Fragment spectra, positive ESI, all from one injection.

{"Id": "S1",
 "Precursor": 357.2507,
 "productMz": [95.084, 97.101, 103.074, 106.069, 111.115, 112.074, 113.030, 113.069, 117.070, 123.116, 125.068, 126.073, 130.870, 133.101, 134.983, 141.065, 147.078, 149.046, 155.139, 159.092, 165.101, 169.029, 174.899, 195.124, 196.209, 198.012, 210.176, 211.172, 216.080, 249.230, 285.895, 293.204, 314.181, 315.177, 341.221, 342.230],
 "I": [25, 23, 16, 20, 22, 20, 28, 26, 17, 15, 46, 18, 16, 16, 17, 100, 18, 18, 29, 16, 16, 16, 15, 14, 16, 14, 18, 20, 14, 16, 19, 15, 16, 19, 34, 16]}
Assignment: Low-mass fragments fit 111.115 C8H15+, 97.101 C7H13+. No formula scored well. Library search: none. Retention 9.5 min.

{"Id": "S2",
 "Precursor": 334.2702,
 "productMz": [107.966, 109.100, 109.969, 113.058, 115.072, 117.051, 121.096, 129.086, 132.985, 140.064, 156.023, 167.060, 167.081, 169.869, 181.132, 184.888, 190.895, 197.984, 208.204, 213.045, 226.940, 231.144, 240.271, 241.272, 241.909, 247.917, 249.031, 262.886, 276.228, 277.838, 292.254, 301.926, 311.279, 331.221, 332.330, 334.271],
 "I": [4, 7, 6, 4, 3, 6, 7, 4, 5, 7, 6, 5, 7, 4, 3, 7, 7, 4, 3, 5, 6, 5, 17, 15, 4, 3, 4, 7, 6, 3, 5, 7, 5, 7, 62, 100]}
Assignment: Best ion formula, uncertain: C19H37NNaO2+. Another ion of the same compound would help confirm this. Retention 11.2 min.

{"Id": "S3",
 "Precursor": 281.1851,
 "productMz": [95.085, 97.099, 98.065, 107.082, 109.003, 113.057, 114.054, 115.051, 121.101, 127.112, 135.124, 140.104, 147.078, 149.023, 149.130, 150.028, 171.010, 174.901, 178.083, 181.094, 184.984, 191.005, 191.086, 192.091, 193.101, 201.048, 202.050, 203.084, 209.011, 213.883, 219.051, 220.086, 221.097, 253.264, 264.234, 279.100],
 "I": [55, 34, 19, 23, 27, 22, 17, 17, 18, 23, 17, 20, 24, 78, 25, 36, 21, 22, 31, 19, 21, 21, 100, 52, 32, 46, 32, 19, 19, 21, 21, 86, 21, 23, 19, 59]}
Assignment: Low-mass fragments fit 127.112 C8H15O+, 121.101 C9H13+, 97.099 C7H13+. No formula scored well. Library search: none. Retention 10.8 min.

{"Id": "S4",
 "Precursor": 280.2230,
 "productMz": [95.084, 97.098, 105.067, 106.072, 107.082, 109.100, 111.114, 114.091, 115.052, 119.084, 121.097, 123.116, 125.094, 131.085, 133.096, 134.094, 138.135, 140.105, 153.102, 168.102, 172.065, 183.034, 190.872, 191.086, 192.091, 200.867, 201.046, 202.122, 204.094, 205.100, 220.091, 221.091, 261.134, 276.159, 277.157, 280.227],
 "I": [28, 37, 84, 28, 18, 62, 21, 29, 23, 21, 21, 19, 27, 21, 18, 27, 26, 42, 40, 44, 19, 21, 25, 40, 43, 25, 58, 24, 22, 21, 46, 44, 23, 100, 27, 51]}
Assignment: No formula scored well. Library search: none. Retention 9.6 min.

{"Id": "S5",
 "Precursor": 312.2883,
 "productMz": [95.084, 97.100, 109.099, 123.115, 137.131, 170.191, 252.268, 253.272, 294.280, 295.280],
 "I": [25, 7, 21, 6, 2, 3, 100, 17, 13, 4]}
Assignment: Best ion formula, uncertain: C19H38NO2+. A better scan would help confirm this. Confidence 0.72. Retention 11.3 min.
Assigned peaks: m/z 95.084 C7H11+; m/z 97.100 C7H13+; m/z 109.099 C8H13+; m/z 123.115 C9H15+; m/z 252.268 C17H34N+ (loss of C2H4O2)

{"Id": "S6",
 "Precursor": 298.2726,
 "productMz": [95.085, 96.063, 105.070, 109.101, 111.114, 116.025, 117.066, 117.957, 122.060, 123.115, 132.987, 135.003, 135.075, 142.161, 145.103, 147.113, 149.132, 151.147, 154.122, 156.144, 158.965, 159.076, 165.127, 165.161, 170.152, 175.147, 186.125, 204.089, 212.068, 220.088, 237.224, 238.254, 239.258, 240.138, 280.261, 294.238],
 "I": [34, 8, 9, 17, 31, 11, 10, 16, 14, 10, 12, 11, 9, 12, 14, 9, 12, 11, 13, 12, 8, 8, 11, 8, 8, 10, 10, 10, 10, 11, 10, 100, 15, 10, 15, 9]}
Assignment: Best ion formula, uncertain: C18H36NO2+. Retention 10.6 min.

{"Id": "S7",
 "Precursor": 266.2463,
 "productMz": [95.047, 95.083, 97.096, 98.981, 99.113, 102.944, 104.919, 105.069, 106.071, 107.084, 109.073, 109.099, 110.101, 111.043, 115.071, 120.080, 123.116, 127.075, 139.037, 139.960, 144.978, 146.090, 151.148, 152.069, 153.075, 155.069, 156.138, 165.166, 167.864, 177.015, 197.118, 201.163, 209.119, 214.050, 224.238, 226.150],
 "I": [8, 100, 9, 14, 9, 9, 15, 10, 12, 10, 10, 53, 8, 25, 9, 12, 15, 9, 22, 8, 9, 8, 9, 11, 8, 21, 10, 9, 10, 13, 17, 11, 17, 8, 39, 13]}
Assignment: Best ion formula, uncertain: C17H32NO+. Retention 10.1 min.

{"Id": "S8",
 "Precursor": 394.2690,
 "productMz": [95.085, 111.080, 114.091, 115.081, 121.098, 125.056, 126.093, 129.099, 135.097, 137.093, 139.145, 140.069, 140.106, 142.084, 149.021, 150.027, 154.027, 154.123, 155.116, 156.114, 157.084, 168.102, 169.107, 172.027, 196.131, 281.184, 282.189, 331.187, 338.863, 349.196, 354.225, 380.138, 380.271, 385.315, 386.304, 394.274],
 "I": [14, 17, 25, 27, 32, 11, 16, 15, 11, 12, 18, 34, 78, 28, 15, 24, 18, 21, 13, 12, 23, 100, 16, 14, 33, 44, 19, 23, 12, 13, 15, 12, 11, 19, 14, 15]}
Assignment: Low-mass fragments fit 154.123 C9H16NO+, 95.085 C7H11+. Candidate ion formulas, none certain: C21H36N3O4+ (score 0.17, explains 83%). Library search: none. Retention 9.6 min.

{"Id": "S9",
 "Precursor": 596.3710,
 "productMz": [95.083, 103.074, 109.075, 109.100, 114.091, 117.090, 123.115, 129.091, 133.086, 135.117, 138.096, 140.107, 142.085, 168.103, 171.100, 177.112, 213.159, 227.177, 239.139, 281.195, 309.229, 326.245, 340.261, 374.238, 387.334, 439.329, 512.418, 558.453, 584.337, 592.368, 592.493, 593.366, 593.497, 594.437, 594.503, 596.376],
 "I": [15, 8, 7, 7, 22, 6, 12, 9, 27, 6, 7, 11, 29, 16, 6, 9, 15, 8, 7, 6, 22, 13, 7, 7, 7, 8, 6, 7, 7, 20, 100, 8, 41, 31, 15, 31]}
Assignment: Low-mass fragments fit 135.117 C10H15+, 129.091 C7H13O2+. No formula scored well. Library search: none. Retention 9.9 min.

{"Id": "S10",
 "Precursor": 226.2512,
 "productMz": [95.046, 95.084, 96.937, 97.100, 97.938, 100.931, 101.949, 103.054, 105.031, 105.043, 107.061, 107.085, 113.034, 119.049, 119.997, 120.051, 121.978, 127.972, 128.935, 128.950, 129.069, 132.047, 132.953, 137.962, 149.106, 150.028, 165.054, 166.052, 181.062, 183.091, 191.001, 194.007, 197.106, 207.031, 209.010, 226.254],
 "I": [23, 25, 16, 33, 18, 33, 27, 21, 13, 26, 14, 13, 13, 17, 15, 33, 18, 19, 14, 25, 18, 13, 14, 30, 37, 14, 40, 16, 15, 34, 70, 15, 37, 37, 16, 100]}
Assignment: Best ion formula, uncertain: C15H32N+. A better scan would help confirm this. Much of the strong signal is not assigned to this ion. Retention 9.4 min.

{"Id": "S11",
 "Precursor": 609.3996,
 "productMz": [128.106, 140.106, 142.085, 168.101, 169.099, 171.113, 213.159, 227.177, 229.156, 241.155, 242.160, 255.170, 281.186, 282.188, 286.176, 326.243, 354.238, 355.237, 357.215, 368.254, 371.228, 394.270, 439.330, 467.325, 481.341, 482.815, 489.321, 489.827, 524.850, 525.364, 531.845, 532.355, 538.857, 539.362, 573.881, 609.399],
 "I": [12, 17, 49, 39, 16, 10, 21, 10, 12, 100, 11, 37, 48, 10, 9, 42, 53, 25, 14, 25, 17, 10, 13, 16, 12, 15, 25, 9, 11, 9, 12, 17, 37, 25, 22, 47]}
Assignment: No formula scored well. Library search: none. Retention 10.5 min.

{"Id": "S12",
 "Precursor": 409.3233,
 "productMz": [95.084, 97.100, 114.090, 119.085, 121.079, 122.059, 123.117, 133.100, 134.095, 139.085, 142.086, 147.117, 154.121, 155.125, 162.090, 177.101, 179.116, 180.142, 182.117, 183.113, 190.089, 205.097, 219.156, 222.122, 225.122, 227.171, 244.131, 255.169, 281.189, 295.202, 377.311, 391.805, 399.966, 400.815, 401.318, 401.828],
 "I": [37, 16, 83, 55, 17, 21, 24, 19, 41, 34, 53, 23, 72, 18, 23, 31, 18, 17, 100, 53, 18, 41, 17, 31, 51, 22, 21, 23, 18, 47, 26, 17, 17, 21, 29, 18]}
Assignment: Low-mass fragments fit 123.117 C9H15+, 97.100 C7H13+. No formula scored well. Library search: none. Retention 9.2 min.

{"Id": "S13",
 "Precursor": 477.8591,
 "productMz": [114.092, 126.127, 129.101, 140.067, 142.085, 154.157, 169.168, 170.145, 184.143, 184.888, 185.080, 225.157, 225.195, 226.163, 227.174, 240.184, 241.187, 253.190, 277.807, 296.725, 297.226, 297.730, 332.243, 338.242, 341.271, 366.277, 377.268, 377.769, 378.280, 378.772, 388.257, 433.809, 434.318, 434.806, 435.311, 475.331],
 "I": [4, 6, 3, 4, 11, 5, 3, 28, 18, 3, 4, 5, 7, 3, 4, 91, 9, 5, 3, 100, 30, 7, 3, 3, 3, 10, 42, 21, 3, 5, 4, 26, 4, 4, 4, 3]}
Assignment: Low-mass fragments fit 154.157 C10H20N+, 126.127 C8H16N+. No formula scored well. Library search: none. Retention 10.8 min.

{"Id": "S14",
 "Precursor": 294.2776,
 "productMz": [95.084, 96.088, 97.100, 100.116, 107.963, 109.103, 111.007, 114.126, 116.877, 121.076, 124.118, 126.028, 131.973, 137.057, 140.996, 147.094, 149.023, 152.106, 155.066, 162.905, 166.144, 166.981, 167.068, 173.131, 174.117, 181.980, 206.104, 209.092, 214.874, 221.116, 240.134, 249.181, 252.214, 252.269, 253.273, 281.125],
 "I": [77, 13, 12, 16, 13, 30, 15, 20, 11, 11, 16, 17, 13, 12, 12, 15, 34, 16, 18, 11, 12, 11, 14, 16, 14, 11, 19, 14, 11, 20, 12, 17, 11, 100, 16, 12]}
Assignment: Best ion formula, uncertain: C19H36NO+. Much of the strong signal is not assigned to this ion. Retention 11.3 min.

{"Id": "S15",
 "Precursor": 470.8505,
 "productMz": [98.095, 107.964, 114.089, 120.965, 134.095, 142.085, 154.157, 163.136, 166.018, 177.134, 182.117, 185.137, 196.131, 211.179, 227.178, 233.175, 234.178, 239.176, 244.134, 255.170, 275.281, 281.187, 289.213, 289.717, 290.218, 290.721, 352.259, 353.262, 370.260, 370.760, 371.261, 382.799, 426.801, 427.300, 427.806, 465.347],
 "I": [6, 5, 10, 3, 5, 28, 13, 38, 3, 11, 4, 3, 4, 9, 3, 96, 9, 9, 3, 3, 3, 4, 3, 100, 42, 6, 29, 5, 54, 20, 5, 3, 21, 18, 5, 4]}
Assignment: Low-mass fragments fit 154.157 C10H20N+, 98.095 C6H12N+. No formula scored well. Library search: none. Retention 10.1 min.

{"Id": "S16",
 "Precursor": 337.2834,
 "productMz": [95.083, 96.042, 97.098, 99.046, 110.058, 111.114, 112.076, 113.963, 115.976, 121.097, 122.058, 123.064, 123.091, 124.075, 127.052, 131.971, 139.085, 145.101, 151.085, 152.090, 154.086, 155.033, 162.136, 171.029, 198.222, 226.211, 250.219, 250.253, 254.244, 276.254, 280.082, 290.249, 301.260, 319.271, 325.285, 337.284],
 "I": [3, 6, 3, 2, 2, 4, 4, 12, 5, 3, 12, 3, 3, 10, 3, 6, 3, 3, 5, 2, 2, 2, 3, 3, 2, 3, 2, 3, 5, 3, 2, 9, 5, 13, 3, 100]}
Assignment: Precursor loses H2O to 319.271, 2 H2O to 301.260. Low-mass fragments fit 123.091 C7H11N2+, 112.076 C6H10NO+, 111.114 C8H15+. No formula scored well. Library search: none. Retention 9.3 min.

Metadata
Source: Xenorhabdus
Acquired on: impact
Study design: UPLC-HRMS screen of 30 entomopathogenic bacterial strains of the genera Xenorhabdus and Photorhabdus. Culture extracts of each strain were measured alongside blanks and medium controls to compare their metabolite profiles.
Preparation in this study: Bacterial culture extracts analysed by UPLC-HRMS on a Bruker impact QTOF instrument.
Data set: Xenorhabdus Photorhabdus GoetheUni
Keywords: Xenorhabdus, Photorhabus
Repository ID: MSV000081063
